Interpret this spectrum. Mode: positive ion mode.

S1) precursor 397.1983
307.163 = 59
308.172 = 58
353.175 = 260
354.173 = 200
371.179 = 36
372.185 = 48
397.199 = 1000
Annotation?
Ion formula probably C22H30NaO5+. This scan alone may not settle the call. Retention time: 6.9 min.

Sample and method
Source given for the study: food metagenome
Instrument: maXis
Study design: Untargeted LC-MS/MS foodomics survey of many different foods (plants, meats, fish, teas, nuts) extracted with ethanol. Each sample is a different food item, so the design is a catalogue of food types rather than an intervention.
Sample metadata: method: C18 RP-UHPLC, positive mode, Bruker maXis Impact; setting: food; material: rosemary; extract: ethanol; food type: Rosemary
Title: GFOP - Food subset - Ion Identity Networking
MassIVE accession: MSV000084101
